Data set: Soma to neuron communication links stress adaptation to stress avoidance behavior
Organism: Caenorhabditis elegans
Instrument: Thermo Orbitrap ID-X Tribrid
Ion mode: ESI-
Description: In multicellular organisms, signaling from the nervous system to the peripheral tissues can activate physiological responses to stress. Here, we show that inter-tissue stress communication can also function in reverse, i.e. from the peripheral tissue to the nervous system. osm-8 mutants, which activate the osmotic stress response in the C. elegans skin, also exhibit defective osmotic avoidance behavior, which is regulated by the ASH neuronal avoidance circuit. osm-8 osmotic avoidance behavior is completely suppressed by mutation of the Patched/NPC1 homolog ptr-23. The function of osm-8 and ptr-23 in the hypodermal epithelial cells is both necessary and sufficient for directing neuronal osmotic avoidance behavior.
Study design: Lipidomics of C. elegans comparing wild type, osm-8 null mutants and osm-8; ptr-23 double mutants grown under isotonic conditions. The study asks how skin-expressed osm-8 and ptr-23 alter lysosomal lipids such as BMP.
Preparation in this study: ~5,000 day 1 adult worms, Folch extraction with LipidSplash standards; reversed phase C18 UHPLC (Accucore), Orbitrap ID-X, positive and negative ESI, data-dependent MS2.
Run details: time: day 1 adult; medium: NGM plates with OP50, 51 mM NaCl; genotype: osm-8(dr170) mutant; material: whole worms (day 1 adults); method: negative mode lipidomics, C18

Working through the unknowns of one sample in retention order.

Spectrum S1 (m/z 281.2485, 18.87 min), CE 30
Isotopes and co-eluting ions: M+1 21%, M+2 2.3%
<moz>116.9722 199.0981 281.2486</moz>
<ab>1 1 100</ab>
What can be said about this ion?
Tentative composition C18H33O2-. May be an in-source fragment.

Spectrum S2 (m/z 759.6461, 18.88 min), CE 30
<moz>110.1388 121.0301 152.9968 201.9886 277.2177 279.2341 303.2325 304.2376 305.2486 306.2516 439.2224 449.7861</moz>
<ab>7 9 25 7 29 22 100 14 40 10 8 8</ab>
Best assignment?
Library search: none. Candidate ion formulas, none certain: C43H87N2O8-, score 0.51. The first would be C41H84N2O6 as [M+CH3COO]-. If C43H87N2O8-: peaks explained: 305.2486 C20H33O2-, 303.2325 C20H31O2-, 277.2177 C18H29O2-, 121.0301 C7H5O2-. The spectrum may be mixed.

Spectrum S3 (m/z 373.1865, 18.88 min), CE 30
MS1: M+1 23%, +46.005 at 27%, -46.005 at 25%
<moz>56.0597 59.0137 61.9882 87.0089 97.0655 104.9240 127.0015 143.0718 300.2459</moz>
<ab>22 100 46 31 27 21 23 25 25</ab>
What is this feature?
The ion is C18H29O8-. A better scan would help confirm this.
Annotated peaks: 143.0718: C7H11O3- | 97.0655: C6H9O- | 87.0089: C3H3O3- | 59.0137: C2H3O2-

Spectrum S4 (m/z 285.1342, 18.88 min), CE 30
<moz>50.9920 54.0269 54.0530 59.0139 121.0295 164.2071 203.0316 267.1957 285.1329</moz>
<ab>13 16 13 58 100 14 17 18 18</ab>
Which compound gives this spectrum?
The ion is C14H21O6-. A better scan would help confirm this. The spectrum may be mixed.
Annotated peaks: 285.1329: C14H21O6- precursor | 121.0295: C7H5O2- | 59.0139: C2H3O2-

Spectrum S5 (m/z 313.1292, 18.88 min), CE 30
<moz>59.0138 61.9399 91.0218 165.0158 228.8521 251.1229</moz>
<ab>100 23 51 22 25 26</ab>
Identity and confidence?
The ion is C15H21O7-. Another ion of the same compound would help confirm this. The spectrum may be mixed.

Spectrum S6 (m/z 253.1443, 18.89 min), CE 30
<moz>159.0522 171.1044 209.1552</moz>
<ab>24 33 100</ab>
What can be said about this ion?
Ion C14H21O4-, likely [M-H]- of C14H22O4; structure open. The spectrum may be mixed.
Ranked candidates for C14H22O4 [M-H]-: C=C1C(=O)OC(CCCCCCCC)C1C(=O)O: 0.26 | 4-methyl-2-octyl-5-oxo-2H-furan-3-carboxylic acid, CCCCCCCCC1OC(=O)C(C)=C1C(=O)O: 0.05 | none of these: 0.69
Annotated peaks: 209.1552: C13H21O2-

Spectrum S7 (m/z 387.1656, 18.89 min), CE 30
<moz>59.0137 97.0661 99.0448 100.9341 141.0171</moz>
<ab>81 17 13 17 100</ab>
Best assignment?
Tentative composition C18H27O9-. A better scan would help confirm this. The spectrum may be mixed.

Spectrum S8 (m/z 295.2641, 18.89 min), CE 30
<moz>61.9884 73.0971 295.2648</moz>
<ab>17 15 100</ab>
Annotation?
Tentative composition C19H35O2-. A better scan would help confirm this. The spectrum may be mixed.

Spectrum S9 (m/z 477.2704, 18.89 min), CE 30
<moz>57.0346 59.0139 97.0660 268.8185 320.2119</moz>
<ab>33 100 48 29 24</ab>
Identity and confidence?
Tentative composition C23H41O10-. Another ion of the same compound would help confirm this. The spectrum may be mixed.
Annotated peaks: 97.0660: C6H9O- | 59.0139: C2H3O2- | 57.0346: C3H5O-

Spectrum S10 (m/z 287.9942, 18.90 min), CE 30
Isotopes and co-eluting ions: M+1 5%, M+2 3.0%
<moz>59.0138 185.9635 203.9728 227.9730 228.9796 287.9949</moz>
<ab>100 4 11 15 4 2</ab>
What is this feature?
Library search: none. No confident formula. Mass differences fit C2H4O2 to 227.9730.

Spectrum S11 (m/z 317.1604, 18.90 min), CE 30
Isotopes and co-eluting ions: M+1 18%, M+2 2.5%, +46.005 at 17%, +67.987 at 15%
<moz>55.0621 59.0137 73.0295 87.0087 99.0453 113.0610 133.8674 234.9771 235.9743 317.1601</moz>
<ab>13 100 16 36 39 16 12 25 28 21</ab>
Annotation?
Tentative composition C15H25O7-.
Annotated peaks: 317.1601: C15H25O7- precursor | 113.0610: C6H9O2- | 99.0453: C5H7O2- | 87.0087: C3H3O3- | 73.0295: C3H5O2- | 59.0137: C2H3O2-

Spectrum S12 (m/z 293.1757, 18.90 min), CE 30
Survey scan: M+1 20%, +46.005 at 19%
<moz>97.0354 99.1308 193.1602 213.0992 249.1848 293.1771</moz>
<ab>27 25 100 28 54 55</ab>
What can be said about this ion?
Ion C17H25O4-, likely [M-H]- of C17H26O4; structure open.

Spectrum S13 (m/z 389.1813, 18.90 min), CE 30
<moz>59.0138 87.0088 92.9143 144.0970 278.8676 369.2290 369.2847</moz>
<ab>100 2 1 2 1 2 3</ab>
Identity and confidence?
Tentative composition C18H29O9-. The spectrum may be mixed.
Annotated peaks: 59.0138: C2H3O2-

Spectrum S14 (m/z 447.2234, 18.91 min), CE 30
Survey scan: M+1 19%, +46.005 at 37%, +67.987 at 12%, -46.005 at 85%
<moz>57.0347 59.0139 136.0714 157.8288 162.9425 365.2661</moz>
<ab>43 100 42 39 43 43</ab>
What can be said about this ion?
Tentative composition C21H35O10-. A better scan would help confirm this. Some main peaks are unassigned, so the spectrum may be mixed.

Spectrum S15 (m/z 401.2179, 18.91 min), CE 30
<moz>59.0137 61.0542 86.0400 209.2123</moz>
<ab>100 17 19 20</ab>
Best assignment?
Tentative composition C20H33O8-. The spectrum may be mixed.
Annotated peaks: 59.0137: C2H3O2-

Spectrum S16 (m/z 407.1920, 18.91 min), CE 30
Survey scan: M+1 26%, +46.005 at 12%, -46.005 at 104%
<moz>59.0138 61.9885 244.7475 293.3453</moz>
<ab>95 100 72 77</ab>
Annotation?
Tentative composition C18H31O10-. A better scan would help confirm this. Some main peaks are unassigned, so the spectrum may be mixed.

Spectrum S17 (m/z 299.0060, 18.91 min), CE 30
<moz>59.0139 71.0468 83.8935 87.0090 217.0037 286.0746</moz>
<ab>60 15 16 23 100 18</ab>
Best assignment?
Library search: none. No confident formula. The spectrum may be mixed.

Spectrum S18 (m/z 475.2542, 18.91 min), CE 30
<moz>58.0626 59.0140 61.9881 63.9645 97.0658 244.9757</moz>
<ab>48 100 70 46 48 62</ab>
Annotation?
Tentative composition C23H39O10-. A better scan would help confirm this. Some main peaks are unassigned, so the spectrum may be mixed. The spectrum may be mixed.

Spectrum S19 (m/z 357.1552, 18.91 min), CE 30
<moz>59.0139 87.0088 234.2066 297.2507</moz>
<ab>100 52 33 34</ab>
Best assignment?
The ion is C17H25O8-. A better scan would help confirm this. The spectrum may be mixed.
Annotated peaks: 87.0088: C3H3O3- | 59.0139: C2H3O2-

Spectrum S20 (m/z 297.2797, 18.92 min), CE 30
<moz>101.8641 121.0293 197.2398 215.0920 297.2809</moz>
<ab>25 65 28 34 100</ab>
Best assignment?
Tentative composition C19H37O2-. The spectrum may be mixed.

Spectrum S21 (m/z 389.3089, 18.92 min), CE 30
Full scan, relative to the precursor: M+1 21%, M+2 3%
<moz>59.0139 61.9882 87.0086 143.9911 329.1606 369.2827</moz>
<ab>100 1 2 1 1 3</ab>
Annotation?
Tentative composition C22H45O3S-. A better scan would help confirm this.
Annotated peaks: 59.0139: C2H3O2-

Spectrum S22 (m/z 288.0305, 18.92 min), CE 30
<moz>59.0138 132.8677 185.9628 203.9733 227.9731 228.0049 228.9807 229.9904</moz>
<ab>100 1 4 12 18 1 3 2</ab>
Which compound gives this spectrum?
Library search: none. Candidate ion formulas, none certain: C11H12Cl2N3O2-, score 0.25. The spectrum may be mixed.

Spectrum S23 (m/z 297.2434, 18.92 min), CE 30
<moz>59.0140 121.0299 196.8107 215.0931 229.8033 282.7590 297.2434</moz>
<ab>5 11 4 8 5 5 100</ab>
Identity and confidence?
Tentative composition C18H33O3-. A better scan would help confirm this. The spectrum may be mixed.

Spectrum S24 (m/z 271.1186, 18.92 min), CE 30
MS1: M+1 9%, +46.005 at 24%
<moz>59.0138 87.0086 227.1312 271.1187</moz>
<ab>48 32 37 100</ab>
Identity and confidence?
The ion is C13H19O6-. A better scan would help confirm this.
Annotated peaks: 271.1187: C13H19O6- precursor | 87.0086: C3H3O3- | 59.0138: C2H3O2-

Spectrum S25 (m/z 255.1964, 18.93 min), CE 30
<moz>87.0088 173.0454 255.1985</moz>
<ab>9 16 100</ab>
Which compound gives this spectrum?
Tentative composition C15H27O3-. The spectrum may be mixed.
